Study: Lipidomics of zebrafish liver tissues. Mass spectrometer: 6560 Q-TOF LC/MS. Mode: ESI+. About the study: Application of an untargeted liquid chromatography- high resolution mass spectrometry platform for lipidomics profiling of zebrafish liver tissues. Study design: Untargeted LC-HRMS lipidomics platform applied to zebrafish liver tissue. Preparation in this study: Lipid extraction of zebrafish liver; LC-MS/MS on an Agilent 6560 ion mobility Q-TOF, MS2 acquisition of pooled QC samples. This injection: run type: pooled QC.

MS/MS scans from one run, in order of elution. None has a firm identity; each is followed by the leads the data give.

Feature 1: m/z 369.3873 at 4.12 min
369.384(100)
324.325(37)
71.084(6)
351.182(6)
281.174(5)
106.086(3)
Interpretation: Ion C23H49N2O+, likely [M+H]+ of C23H48N2O; structure open.
Peak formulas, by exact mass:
  324.325 = C21H42NO+ loss of C2H7N
  369.384 = precursor
Ranked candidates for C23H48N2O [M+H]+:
  Stearamidopropyl dimethylamine, CCCCCCCCCCCCCCCCCC(=O)NCCCN(C)C (41%)
  N-[3-(dimethylamino)propyl]-16-methylheptadecanamide, CC(C)CCCCCCCCCCCCCCC(=O)NCCCN(C)C (22%)
  N-[1-(dimethylamino)propan-2-yl]octadecanamide, CCCCCCCCCCCCCCCCCC(=O)NC(C)CN(C)C (10%)
  something else (27%)

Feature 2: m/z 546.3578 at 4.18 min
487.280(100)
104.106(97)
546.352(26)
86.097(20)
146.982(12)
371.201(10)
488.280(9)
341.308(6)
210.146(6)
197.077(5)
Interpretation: Ion C26H54NNaO7P+, likely [M+Na]+ of C26H54NO7P; structure open.
Peak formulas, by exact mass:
  86.097 = C5H12N+
  104.106 = C5H14NO+
  146.982 = C2H5NaO4P+
  210.146 = C10H21NNaO2+
  487.280 = C23H45NaO7P+ loss of C3H9N
  546.352 = precursor

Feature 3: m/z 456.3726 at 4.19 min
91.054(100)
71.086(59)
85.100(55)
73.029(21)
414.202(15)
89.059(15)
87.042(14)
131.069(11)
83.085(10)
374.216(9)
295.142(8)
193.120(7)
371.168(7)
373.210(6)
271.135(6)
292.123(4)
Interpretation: Best ion formula, uncertain: C26H50NO5+. A better scan would help confirm this.
Peak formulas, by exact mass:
  71.086 = C5H11+
  73.029 = C3H5O2+
  83.085 = C6H11+
  85.100 = C6H13+
  91.054 = C7H7+
  131.069 = C6H11O3+

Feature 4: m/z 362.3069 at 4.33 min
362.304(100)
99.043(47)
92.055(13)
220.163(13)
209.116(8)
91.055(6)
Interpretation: Best ion formula, uncertain: C23H40NO2+. A better scan would help confirm this.
Peak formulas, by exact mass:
  91.055 = C7H7+
  99.043 = C5H7O2+
  362.304 = precursor

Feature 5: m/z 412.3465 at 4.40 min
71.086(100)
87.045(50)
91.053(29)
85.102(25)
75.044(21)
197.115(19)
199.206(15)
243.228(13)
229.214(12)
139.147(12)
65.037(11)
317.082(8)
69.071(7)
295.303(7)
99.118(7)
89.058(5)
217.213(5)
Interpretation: Ion C24H46NO4+, likely [M+NH4]+ of C24H42O4; structure open. A better scan would help confirm this.
Peak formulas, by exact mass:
  71.086 = C5H11+
  75.044 = C3H7O2+
  91.053 = C7H7+
  99.118 = C7H15+
  199.206 = C13H27O+

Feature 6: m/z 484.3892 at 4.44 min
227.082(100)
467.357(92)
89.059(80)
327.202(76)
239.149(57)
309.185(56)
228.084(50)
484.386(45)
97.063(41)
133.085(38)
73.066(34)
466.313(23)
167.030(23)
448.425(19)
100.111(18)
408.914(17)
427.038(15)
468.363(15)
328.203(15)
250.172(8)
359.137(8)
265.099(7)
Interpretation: Ion formula C24H54NO8+; adduct and structure open. A better scan would help confirm this.

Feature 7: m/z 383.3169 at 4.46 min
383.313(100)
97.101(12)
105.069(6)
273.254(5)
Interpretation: Best ion formula, uncertain: C21H44NaO4+. This ion alone may not settle the call.
Peak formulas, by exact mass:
  97.101 = C7H13+
  105.069 = C8H9+
  383.313 = precursor

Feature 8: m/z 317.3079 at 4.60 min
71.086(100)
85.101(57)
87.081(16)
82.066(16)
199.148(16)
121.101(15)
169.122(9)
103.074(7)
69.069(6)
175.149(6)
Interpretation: Best ion formula, uncertain: C19H41O3+.
Peak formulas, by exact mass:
  69.069 = C5H9+
  71.086 = C5H11+
  85.101 = C6H13+
  87.081 = C5H11O+
  121.101 = C9H13+
Ranked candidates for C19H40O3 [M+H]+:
  2-(2-pentadecoxyethoxy)ethanol, CCCCCCCCCCCCCCCOCCOCCO (26%)
  something else (74%)

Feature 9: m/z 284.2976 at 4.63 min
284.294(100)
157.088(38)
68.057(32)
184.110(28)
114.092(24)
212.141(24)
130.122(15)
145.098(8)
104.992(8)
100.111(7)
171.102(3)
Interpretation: Best ion formula, uncertain: C18H38NO+. A better scan would help confirm this.

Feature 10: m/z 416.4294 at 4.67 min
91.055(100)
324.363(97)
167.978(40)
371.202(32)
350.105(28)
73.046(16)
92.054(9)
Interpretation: Ion formula C29H54N+; adduct and structure open. A better scan would help confirm this.

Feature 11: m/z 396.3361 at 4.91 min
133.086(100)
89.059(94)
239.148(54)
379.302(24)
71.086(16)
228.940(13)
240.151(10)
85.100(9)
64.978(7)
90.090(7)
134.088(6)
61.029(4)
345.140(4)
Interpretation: [M+NH4]+ of C20H42O6; a weak lead is 2-[2-[2-[2-(2-decoxyethoxy)ethoxy]ethoxy]ethoxy]ethanol, CCCCCCCCCCOCCOCCOCCOCCOCCO or something close to it.
Peak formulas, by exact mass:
  71.086 = C5H11+
  85.100 = C6H13+
  89.059 = C4H9O2+
  133.086 = C6H13O3+
  239.148 = C10H23O6+
Ranked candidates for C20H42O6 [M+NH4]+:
  2-[2-[2-[2-(2-decoxyethoxy)ethoxy]ethoxy]ethoxy]ethanol, CCCCCCCCCCOCCOCCOCCOCCOCCO (33%)
  CCCCC(C)CCCCOCCOCCOCCOCCOCCO (6%)
  CCCCCC(CCC)COCCOCCOCCOCCOCCO (4%)
  something else (57%)

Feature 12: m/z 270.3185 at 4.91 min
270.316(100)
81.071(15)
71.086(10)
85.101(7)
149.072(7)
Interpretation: Ion formula C18H40N+; adduct and structure open. A better scan would help confirm this.

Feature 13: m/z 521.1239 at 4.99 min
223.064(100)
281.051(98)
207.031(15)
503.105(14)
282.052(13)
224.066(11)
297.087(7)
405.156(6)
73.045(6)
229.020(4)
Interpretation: Reads as siloxane background ion.

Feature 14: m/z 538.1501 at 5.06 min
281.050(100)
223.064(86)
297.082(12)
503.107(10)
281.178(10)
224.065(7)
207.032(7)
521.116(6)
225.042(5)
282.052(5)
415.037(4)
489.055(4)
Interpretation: Reads as siloxane background ion.

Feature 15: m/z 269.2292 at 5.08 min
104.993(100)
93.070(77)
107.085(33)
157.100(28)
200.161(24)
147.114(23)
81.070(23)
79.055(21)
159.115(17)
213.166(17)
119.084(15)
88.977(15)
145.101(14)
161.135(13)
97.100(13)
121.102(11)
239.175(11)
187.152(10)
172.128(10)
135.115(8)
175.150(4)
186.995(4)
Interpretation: Fragments with one fitting formula: 97.100 C7H13+, 81.070 C6H9+. No formula scored well. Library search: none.
